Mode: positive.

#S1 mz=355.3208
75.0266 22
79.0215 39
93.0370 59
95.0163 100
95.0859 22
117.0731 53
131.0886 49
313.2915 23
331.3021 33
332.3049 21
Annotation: By mass alone: 95.0859 C7H11+. No confident formula. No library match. It comes off at 7.5 min.

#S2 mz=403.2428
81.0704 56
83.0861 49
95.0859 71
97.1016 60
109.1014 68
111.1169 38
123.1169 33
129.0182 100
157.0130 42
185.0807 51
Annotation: By mass alone: 109.1014 C8H13+, 97.1016 C7H13+, 95.0859 C7H11+. No confident formula. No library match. It comes off at 7.6 min.

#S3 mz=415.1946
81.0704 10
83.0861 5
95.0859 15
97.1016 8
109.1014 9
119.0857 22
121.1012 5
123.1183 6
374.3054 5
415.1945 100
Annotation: By mass alone: 119.0857 C9H11+, 95.0859 C7H11+, 81.0704 C6H9+. Candidate ion formulas, none certain: C24H31O4S+ 0.09. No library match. It comes off at 7.6 min.

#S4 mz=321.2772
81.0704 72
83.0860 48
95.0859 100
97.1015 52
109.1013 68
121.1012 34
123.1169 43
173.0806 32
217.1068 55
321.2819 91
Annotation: By mass alone: 109.1013 C8H13+, 95.0859 C7H11+, 81.0704 C6H9+. No confident formula. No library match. It comes off at 7.6 min.

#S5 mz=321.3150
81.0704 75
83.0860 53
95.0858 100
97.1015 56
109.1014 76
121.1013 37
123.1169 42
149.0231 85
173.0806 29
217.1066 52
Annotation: By mass alone: 109.1014 C8H13+, 95.0858 C7H11+, 81.0704 C6H9+. No confident formula. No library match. It comes off at 7.7 min.

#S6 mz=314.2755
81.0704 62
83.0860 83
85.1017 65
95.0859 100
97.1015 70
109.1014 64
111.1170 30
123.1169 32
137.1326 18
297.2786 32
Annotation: By mass alone: 97.1015 C7H13+, 95.0859 C7H11+, 83.0860 C6H11+. No confident formula. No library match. It comes off at 7.7 min.

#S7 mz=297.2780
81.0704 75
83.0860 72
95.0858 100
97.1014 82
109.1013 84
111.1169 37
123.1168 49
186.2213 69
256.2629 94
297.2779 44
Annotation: Best ion formula, uncertain: C19H37O2+. Estimated probability 0.88. It comes off at 7.7 min.

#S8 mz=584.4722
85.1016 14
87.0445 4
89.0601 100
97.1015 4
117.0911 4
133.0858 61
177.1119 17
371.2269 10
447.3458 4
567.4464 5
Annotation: Tentatively CCCCCCCCCCCCCCOCCOCCOCCOCCOCCOCCOCCOCCO or a related isomer (C30H62O9, [M+NH4]+). Likely class: Organooxygen compounds. Estimated probability 0.65. It comes off at 7.7 min.
Chance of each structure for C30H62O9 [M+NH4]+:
CCCCCCCCCCCCCCOCCOCCOCCOCCOCCOCCOCCOCCO, p=65%
none of these, p=35%

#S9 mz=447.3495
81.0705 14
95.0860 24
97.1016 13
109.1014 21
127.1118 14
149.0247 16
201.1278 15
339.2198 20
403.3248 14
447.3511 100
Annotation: By mass alone: 109.1014 C8H13+, 95.0860 C7H11+, 81.0705 C6H9+. No confident formula. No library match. It comes off at 7.7 min.

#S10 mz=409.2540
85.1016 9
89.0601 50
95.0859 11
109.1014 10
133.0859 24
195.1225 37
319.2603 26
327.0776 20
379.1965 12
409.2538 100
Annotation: By mass alone: 133.0859 C6H13O3+, 95.0859 C7H11+, 89.0601 C4H9O2+. Candidate ion formulas, none certain: C18H37N2O8+ 0.66. The first would be C18H36N2O8 as [M+H]+. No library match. It comes off at 7.8 min.

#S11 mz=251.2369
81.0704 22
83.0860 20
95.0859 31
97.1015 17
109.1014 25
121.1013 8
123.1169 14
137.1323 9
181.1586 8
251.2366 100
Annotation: A weak lead: FA 16:1 methyl ester, C17H32O2, [M+H-H2O]+. Estimated probability 0.69. It comes off at 7.8 min.

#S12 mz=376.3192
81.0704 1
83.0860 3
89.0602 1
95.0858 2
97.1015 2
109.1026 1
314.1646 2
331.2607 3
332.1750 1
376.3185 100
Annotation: By mass alone: 97.1015 C7H13+, 95.0858 C7H11+, 83.0860 C6H11+. No confident formula. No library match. It comes off at 7.8 min.

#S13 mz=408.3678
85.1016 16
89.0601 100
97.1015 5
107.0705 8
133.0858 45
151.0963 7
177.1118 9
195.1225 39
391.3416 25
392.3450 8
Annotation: Mass differences fit NH3 to 391.3416. Tentatively 2-[2-[2-(2-tetradecoxyethoxy)ethoxy]ethoxy]ethanol, CCCCCCCCCCCCCCOCCOCCOCCOCCO or a related isomer (C22H46O5, [M+NH4]+). Likely class: Organooxygen compounds. Estimated probability 0.69. It comes off at 7.8 min.
Chance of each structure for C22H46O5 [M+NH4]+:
2-[2-[2-(2-tetradecoxyethoxy)ethoxy]ethoxy]ethanol, CCCCCCCCCCCCCCOCCOCCOCCOCCO, p=69%
none of these, p=31%

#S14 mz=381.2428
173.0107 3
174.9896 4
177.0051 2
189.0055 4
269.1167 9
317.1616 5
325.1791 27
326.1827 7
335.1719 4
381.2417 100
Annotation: Best ion formula, uncertain: C25H33O3+. Estimated probability 0.69. It comes off at 7.8 min.

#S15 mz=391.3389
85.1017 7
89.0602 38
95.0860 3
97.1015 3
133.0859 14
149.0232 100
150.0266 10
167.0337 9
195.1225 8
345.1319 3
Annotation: By mass alone: 133.0859 C6H13O3+, 89.0602 C4H9O2+, 85.1017 C6H13+. No confident formula. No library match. It comes off at 7.9 min.

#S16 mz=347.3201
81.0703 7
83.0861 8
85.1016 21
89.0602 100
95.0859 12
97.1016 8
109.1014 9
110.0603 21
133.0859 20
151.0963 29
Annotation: By mass alone: 110.0603 C6H8NO+, 89.0602 C4H9O2+, 85.1016 C6H13+. No confident formula. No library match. It comes off at 7.9 min.

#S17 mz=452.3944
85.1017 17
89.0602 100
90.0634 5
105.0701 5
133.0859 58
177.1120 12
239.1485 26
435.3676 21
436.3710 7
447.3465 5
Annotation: Mass differences fit NH3 to 435.3676. Tentatively CCCCCCCCCCCCCCOCCOCCOCCOCCOCCO or a related isomer (C24H50O6, [M+NH4]+). Likely class: Organooxygen compounds. Estimated probability 0.55. It comes off at 7.9 min.
Chance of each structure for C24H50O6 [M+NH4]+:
CCCCCCCCCCCCCCOCCOCCOCCOCCOCCO, p=55%
none of these, p=45%

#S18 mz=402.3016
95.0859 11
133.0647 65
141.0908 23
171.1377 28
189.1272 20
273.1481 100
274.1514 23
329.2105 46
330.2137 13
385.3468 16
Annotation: By mass alone: 95.0859 C7H11+. Candidate ion formulas, none certain: C25H40NO3+ 0.44. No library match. It comes off at 7.9 min.

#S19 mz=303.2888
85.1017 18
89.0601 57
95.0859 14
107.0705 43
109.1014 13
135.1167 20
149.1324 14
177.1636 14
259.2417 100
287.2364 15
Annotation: By mass alone: 107.0705 C4H11O3+, 89.0601 C4H9O2+, 85.1017 C6H13+. No confident formula. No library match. It comes off at 7.9 min.

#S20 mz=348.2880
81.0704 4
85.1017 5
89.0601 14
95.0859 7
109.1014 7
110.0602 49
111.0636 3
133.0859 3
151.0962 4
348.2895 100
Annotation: By mass alone: 110.0602 C6H8NO+, 95.0859 C7H11+, 89.0601 C4H9O2+. Candidate ion formulas, none certain: C22H38NO2+ 0.26. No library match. It comes off at 8.0 min.

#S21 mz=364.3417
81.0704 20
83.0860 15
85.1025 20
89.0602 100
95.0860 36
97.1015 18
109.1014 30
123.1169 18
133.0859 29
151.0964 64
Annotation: Best ion formula, uncertain: C20H46NO4+. Estimated probability 0.72. It comes off at 8.0 min.
Chance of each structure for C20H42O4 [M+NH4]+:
2-[2-(2-tetradecoxyethoxy)ethoxy]ethanol, CCCCCCCCCCCCCCOCCOCCOCCO, p=44%
2-[2-(2-tetradecan-2-yloxyethoxy)ethoxy]ethanol, CCCCCCCCCCCCC(C)OCCOCCOCCO, p=6%
none of these, p=50%

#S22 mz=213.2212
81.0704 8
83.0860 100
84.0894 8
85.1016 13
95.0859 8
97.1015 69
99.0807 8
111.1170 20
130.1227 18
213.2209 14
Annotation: Ion C14H29O+, likely [M+H]+ of C14H28O; structure open. Estimated probability 0.73. It comes off at 8.0 min.

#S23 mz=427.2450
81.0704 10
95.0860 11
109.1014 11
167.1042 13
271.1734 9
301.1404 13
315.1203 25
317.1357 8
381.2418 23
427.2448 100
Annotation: Best ion formula, uncertain: C24H36NaO5+. Estimated probability 0.83. It comes off at 8.0 min.

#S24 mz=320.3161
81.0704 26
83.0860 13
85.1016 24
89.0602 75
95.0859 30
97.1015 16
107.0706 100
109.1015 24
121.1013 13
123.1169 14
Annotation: By mass alone: 107.0706 C4H11O3+, 95.0859 C7H11+, 89.0602 C4H9O2+. No confident formula. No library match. It comes off at 8.0 min.

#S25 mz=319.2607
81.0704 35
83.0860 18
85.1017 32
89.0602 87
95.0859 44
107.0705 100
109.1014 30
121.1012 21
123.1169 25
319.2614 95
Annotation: Best ion formula, uncertain: C19H36NaO2+. This scan alone may not settle the call. Estimated probability 0.77. It comes off at 8.0 min.

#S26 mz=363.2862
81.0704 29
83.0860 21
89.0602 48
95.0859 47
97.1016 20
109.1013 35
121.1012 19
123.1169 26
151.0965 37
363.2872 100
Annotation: Best ion formula, uncertain: C21H40NaO3+. This ion alone may not settle the call. Estimated probability 0.86. It comes off at 8.0 min.

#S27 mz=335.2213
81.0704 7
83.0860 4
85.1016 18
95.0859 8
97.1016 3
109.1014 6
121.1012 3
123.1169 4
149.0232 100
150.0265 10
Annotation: Best ion formula, uncertain: C20H31O4+. Estimated probability 0.70. It comes off at 8.0 min.

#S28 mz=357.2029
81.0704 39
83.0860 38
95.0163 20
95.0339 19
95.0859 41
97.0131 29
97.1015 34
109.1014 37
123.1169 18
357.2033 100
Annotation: Best ion formula, uncertain: C20H30NaO4+. Estimated probability 0.59. It comes off at 8.0 min.

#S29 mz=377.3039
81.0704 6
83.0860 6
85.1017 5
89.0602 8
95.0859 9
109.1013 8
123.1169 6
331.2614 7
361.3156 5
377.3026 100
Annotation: By mass alone: 109.1013 C8H13+, 95.0859 C7H11+, 89.0602 C4H9O2+. No confident formula. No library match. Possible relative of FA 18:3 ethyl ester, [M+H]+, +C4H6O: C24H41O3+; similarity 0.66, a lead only. It comes off at 8.0 min.

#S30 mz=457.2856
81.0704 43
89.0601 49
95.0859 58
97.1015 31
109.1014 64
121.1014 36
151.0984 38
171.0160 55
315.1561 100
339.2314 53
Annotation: By mass alone: 109.1014 C8H13+, 95.0859 C7H11+, 89.0601 C4H9O2+. No confident formula. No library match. It comes off at 8.0 min.

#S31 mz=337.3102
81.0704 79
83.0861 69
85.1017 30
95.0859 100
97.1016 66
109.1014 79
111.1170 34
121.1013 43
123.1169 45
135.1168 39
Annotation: A weak lead: FA 22:1;O, C22H42O3, [M+H-H2O]+. Estimated probability 0.55. It comes off at 8.1 min.

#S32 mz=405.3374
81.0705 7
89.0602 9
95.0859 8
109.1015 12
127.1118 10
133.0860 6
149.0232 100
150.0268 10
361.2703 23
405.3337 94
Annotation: By mass alone: 127.1118 C8H15O+, 109.1015 C8H13+, 89.0602 C4H9O2+. No confident formula. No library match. It comes off at 8.1 min.

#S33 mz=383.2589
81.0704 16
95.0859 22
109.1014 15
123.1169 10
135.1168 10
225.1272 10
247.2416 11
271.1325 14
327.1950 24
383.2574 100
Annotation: By mass alone: 109.1014 C8H13+, 95.0859 C7H11+, 81.0704 C6H9+. No confident formula. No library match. It comes off at 8.1 min.

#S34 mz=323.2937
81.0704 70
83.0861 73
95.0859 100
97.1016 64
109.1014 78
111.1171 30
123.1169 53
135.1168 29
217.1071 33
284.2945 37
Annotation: A weak lead: FA 21:1;O, C21H40O3, [M+H-H2O]+. Estimated probability 0.50. It comes off at 8.1 min.

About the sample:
Instrument: Q Exactive
Preparation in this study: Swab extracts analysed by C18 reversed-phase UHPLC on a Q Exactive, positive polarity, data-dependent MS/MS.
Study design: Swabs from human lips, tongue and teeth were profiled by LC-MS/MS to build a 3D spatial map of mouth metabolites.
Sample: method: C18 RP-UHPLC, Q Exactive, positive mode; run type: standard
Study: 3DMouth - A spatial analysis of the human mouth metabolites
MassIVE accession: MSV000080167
